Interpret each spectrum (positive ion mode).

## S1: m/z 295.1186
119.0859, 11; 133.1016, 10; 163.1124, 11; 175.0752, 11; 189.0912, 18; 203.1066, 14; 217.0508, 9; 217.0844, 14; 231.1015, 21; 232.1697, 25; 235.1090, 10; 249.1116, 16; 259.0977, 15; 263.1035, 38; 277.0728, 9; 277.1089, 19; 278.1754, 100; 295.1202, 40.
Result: Tentative composition C15H19O6+. It comes off at 3.1 min.

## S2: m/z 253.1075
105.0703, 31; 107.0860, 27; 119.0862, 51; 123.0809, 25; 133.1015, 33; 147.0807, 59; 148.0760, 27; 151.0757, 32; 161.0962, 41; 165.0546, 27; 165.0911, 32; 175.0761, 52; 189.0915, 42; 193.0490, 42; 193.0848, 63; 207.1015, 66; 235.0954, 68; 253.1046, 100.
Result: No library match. No formula scored well. Mass differences fit CH2O2 + H2O to 189.0915. By mass alone: 133.1015 C10H13+, 119.0862 C9H11+, 107.0860 C8H11+, 105.0703 C8H9+. It comes off at 3.2 min.

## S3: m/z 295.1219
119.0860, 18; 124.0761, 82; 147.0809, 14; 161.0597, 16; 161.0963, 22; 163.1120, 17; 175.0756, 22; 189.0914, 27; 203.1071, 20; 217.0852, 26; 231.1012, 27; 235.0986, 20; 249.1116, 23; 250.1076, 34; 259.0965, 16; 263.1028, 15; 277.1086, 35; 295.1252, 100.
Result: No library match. No formula scored well. By mass alone: 119.0860 C9H11+. It comes off at 3.1 min.

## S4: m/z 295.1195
147.0806, 27 [C10H11O+]; 161.0963, 39 [C11H13O+]; 173.0964, 24 [C12H13O+]; 175.0754, 34 [C11H11O2+]; 189.0912, 52 [C12H13O2+]; 203.0700, 26 [C12H11O3+ (loss of C3H8O3)]; 203.1069, 41 [C13H15O2+ (loss of C2H4O4)]; 207.1012, 33; 217.0859, 35 [C13H13O3+ (loss of C2H6O3)]; 217.1212, 25; 231.1018, 46 [C14H15O3+ (loss of CH2O2 + H2O)]; 235.0987, 26 [C13H15O4+ (loss of C2H4O2)]; 249.1117, 40; 259.0966, 25 [C15H15O4+ (loss of 2 H2O)]; 263.1040, 63; 277.1095, 65 [C15H17O5+ (loss of H2O)]; 277.1458, 23; 295.1189, 100 [C15H19O6+ (precursor)].
Result: Tentative composition C15H19O6+. It comes off at 3.3 min.

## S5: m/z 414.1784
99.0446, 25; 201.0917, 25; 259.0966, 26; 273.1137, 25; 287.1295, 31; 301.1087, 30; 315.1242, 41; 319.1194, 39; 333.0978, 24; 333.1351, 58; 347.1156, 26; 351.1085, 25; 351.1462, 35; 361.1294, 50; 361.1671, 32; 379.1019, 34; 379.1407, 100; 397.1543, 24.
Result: Likely metal adduct ion. It comes off at 3.4 min.

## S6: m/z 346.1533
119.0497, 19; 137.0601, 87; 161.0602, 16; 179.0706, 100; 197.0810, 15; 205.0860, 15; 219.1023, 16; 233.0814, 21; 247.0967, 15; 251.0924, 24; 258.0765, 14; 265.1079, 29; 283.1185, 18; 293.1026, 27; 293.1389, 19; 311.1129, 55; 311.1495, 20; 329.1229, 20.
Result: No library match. No formula scored well. It comes off at 3.2 min.

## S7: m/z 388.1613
136.0621, 100; 233.0811, 13; 247.0972, 16 [C14H15O4+]; 261.1122, 12 [C15H17O4+]; 265.1075, 14 [C14H17O5+]; 275.0926, 16 [C15H15O5+]; 279.1235, 13 [C15H19O5+]; 289.1081, 14 [C16H17O5+ (loss of CH9NO4)]; 293.1026, 25 [C15H17O6+ (loss of C2H9NO3)]; 307.1189, 25 [C16H19O6+ (loss of CH7NO3)]; 317.1395, 13; 321.0980, 15 [C16H17O7+ (loss of CH9NO2)]; 325.1294, 20 [C16H21O7+ (loss of CH5NO2)]; 335.1131, 25 [C17H19O7+ (loss of 2 H2O + NH3)]; 335.1501, 22; 339.1084, 14 [C16H19O8+ (loss of CH7NO)]; 353.1238, 40 [C17H21O8+ (loss of H2O + NH3)]; 353.1610, 19.
Result: C17H26NO9+; most likely C17H22O9 as [M+NH4]+. No structure assigned. Likely class: Prenol lipids. It comes off at 3.4 min.

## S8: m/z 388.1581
205.0866, 33 [C12H13O3+]; 219.1021, 41 [C13H15O3+]; 233.0811, 40; 247.0966, 50 [C14H15O4+]; 275.0934, 44 [C15H15O5+]; 275.1295, 40 [C16H19O4+]; 279.1241, 39 [C15H19O5+]; 293.1036, 56 [C15H17O6+ (loss of C2H9NO3)]; 307.1193, 65 [C16H19O6+ (loss of CH7NO3)]; 321.0987, 50 [C16H17O7+ (loss of CH9NO2)]; 321.1352, 37; 325.1298, 59 [C16H21O7+ (loss of CH5NO2)]; 335.1136, 62 [C17H19O7+ (loss of 2 H2O + NH3)]; 335.1505, 58; 339.1084, 35 [C16H19O8+ (loss of CH7NO)]; 353.1248, 100 [C17H21O8+ (loss of H2O + NH3)]; 353.1614, 55; 371.1348, 36 [C17H23O9+ (loss of NH3)].
Result: C17H26NO9+; most likely C17H22O9 as [M+NH4]+. No structure assigned. A better scan would help confirm this. It comes off at 3.4 min.

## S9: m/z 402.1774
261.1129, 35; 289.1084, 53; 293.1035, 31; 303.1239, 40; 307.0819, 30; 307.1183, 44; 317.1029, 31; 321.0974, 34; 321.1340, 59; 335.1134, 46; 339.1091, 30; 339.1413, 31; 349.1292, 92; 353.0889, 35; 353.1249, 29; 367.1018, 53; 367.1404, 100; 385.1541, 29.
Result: Likely calcium adduct ion: CaC17H32NO7+. It comes off at 3.3 min.

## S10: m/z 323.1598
84.0451, 18 [C4H6NO+]; 116.0711, 3; 120.0812, 47 [C8H10N+]; 144.0658, 100 [C6H10NO3+]; 185.1083, 2; 186.0762, 9 [C8H12NO4+]; 186.0918, 17 [C12H12NO+]; 245.1293, 7 [C14H17N2O2+ (loss of C2H6O3)]; 305.1497, 10 [C16H21N2O4+ (loss of H2O)].
Result: C16H23N2O5+; most likely C16H22N2O5 as [M+H]+. No structure assigned. A better scan would help confirm this. It comes off at 3.2 min.

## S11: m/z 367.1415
164.0708, 76; 191.0705, 20 [C11H11O3+]; 199.1128, 21 [C14H15O+]; 201.0916, 22 [C13H13O2+]; 215.1074, 31 [C14H15O2+]; 217.0866, 23 [C13H13O3+]; 229.1219, 26; 243.1001, 31; 257.1185, 26 [C16H17O3+]; 285.1133, 32 [C17H17O4+ (loss of CH6O4)]; 290.1034, 25; 303.1243, 29 [C17H19O5+ (loss of CH2O2 + H2O)]; 317.1154, 30; 331.1198, 30 [C18H19O6+ (loss of 2 H2O)]; 335.1241, 33; 349.0952, 24; 349.1336, 37; 367.1391, 100 [C18H23O8+ (precursor)].
Result: C18H23O8+; most likely C18H22O8 as [M+H]+. No structure assigned. A better scan would help confirm this. It comes off at 3.1 min.
Structure candidates for C18H22O8 [M+H]+, most likely first: CC(O)C1OC(=O)CC2=C1C(O)C1OC(=O)C3(C)C(O)C4OC4C2(C)C13 0.08; CC(O)c1oc(=O)cc2c1CC1OC(=O)C3(C)C(O)C(O)C(O)C2(C)C13 (in silico) 0.03; not listed 0.89

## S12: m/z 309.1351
157.1011, 31 [C12H13+]; 161.0965, 33 [C11H13O+]; 189.0914, 43 [C12H13O2+]; 203.0704, 33 [C12H11O3+]; 203.1068, 56 [C13H15O2+]; 217.0856, 35 [C13H13O3+ (loss of C3H8O3)]; 221.1167, 30; 231.0653, 38 [C13H11O4+ (loss of C3H10O2)]; 231.1002, 55; 245.1171, 65 [C15H17O3+ (loss of CH2O2 + H2O)]; 249.0742, 33; 249.1146, 34 [C14H17O4+ (loss of C2H4O2)]; 263.0915, 31 [C14H15O5+ (loss of C2H6O)]; 263.1277, 51 [C15H19O4+ (loss of CH2O2)]; 273.1144, 35 [C16H17O4+ (loss of 2 H2O)]; 291.0901, 36; 291.1256, 72 [C16H19O5+ (loss of H2O)]; 309.1353, 100 [C16H21O6+ (precursor)].
Result: C16H21O6+; most likely C16H20O6 as [M+H]+. No structure assigned. It comes off at 3.3 min.

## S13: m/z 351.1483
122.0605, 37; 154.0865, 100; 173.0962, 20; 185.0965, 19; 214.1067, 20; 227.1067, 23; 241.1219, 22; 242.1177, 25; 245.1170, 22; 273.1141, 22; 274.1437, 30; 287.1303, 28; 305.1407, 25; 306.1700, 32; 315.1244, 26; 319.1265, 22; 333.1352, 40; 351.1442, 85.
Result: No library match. No formula scored well. It comes off at 3.4 min.

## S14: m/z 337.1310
173.0969, 15 [C12H13O+]; 175.0763, 15 [C11H11O2+]; 187.0754, 16 [C12H11O2+]; 189.0906, 23; 213.0917, 21 [C14H13O2+]; 217.0871, 16 [C13H13O3+]; 227.1077, 15 [C15H15O2+]; 231.0998, 18; 245.1162, 15; 259.0944, 21; 273.1134, 29 [C16H17O4+ (loss of CH2O2 + H2O)]; 277.1117, 21; 291.1246, 24 [C16H19O5+ (loss of CH2O2)]; 295.1295, 21; 301.1105, 19; 305.1125, 26; 319.1213, 36; 337.1305, 100 [C17H21O7+ (precursor)].
Result: Tentative composition C17H21O7+. It comes off at 3.2 min.

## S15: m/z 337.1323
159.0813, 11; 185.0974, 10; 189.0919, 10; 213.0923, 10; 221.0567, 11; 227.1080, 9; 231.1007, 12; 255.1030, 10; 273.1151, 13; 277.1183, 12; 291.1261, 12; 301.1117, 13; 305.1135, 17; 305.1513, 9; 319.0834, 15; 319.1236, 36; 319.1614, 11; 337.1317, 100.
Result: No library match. No formula scored well. Mass differences fit H2O to 319.1236, 2 H2O to 301.1117. It comes off at 3.1 min.

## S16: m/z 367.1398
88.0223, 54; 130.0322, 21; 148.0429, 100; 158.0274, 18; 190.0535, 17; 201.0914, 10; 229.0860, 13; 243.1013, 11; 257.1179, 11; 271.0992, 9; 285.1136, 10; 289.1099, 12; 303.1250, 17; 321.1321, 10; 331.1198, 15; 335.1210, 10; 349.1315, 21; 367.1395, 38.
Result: The ion is C18H23O8+. A better scan would help confirm this. Much of the strong signal is not assigned to this ion. It comes off at 3.2 min.

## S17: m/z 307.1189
159.0805, 17 [C11H11O+]; 173.0965, 25 [C12H13O+]; 187.0753, 18 [C12H11O2+]; 187.1121, 18 [C13H15O+]; 201.0914, 30 [C13H13O2+]; 215.1063, 18; 219.0650, 18 [C12H11O4+ (loss of C4H8O2)]; 219.1006, 17; 243.1017, 18 [C15H15O3+ (loss of CH2O2 + H2O)]; 247.0943, 30; 261.1107, 30; 271.0980, 21 [C16H15O4+ (loss of 2 H2O)]; 275.0656, 29; 275.1012, 21; 289.0728, 22; 289.1104, 41; 289.1457, 19; 307.1196, 100 [C16H19O6+ (precursor)].
Result: The ion is C16H19O6+. A better scan would help confirm this. It comes off at 3.3 min.

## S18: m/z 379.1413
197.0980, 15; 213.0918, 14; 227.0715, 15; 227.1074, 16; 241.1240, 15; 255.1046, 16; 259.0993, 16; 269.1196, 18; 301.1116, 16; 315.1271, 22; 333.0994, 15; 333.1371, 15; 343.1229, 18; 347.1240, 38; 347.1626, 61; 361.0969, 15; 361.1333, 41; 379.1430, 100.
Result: Tentative composition C19H23O8+. A better scan would help confirm this. It comes off at 3.1 min.

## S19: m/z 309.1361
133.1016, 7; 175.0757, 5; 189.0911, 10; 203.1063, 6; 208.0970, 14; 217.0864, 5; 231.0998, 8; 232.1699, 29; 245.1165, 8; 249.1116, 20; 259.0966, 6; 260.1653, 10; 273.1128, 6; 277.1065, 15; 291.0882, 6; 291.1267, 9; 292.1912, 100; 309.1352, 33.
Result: Tentative composition C16H21O6+. Much of the strong signal is not assigned to this ion. It comes off at 3.1 min.

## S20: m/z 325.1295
150.0777, 100; 159.0806, 10 [C11H11O+]; 173.0962, 13 [C12H13O+]; 177.0914, 10 [C11H13O2+]; 191.1063, 8; 201.0915, 13 [C13H13O2+]; 205.0860, 12 [C12H13O3+]; 215.1062, 10; 219.1021, 15 [C13H15O3+]; 229.0857, 8 [C14H13O3+ (loss of C2H8O4)]; 233.1165, 9; 243.1012, 8 [C15H15O3+ (loss of CH6O4)]; 247.0963, 16 [C14H15O4+ (loss of C2H6O3)]; 261.1122, 14 [C15H17O4+ (loss of CH2O2 + H2O)]; 279.1235, 10 [C15H19O5+ (loss of CH2O2)]; 289.1081, 10 [C16H17O5+ (loss of 2 H2O)]; 307.1196, 20 [C16H19O6+ (loss of H2O)]; 325.1281, 21 [C16H21O7+ (precursor)].
Result: C16H21O7+; most likely C16H20O7 as [M+H]+. No structure assigned. It comes off at 3.3 min.

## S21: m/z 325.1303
159.0802, 28 [C11H11O+]; 173.0963, 32 [C12H13O+]; 175.0756, 26 [C11H11O2+]; 177.0911, 27 [C11H13O2+]; 187.1122, 24 [C13H15O+]; 191.0702, 26 [C11H11O3+]; 201.0916, 29 [C13H13O2+]; 219.1019, 30 [C13H15O3+]; 233.0800, 26; 233.1167, 26; 243.1018, 28 [C15H15O3+ (loss of CH6O4)]; 247.0951, 31; 261.1135, 43 [C15H17O4+ (loss of CH2O2 + H2O)]; 265.1098, 25 [C14H17O5+ (loss of C2H4O2)]; 279.1234, 27 [C15H19O5+ (loss of CH2O2)]; 289.1080, 37 [C16H17O5+ (loss of 2 H2O)]; 307.1193, 60 [C16H19O6+ (loss of H2O)]; 325.1283, 100 [C16H21O7+ (precursor)].
Result: C16H21O7+; most likely C16H20O7 as [M+H]+. No structure assigned. It comes off at 3.1 min.

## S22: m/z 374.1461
177.0912, 31 [C11H13O2+]; 219.1021, 49 [C13H15O3+]; 233.0820, 34 [C13H13O4+]; 233.1178, 40 [C14H17O3+]; 247.0970, 36 [C14H15O4+]; 261.1132, 56 [C15H17O4+]; 275.1287, 37; 279.1234, 56 [C15H19O5+ (loss of CH5NO4)]; 293.1028, 43 [C15H17O6+ (loss of CH7NO3)]; 293.1388, 41; 307.1181, 37; 311.1126, 41 [C15H19O7+ (loss of CH5NO2)]; 321.0975, 37 [C16H17O7+ (loss of 2 H2O + NH3)]; 321.1339, 86; 321.1710, 32; 339.1072, 72 [C16H19O8+ (loss of H2O + NH3)]; 339.1448, 100; 357.1183, 41 [C16H21O9+ (loss of NH3)].
Result: C16H24NO9+; most likely C16H20O9 as [M+NH4]+. No structure assigned. It comes off at 3.4 min.

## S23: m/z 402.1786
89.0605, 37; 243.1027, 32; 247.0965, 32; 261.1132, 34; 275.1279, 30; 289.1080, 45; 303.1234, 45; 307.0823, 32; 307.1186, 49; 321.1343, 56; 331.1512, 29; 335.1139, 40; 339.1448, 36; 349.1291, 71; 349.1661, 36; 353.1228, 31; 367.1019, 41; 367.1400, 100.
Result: Likely calcium adduct ion: CaC17H32NO7+. It comes off at 3.4 min.

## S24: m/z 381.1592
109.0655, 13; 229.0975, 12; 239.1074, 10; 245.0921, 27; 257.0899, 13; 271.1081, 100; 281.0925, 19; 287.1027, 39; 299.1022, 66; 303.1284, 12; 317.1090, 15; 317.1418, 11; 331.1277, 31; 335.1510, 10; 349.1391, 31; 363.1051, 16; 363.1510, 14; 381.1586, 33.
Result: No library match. No formula scored well. Mass differences fit H2O to 363.1510. By mass alone: 109.0655 C7H9O+. It comes off at 3.3 min.

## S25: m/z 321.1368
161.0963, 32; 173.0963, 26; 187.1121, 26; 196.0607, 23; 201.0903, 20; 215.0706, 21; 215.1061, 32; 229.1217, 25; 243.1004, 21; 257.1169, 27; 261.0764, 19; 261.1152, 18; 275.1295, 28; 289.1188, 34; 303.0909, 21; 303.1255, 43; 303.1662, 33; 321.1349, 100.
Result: Likely calcium adduct ion: CaC14H26O4Na+. It comes off at 3.4 min.

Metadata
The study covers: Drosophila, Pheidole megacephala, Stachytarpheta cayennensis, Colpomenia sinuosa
Mass spectrometer: Q Exactive
Method: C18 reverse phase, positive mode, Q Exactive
Material: seawater dissolved organic matter
Latitude and longitude as deposited: 21.63 N, 158.04 W
Extract: methanol (100%)
Title: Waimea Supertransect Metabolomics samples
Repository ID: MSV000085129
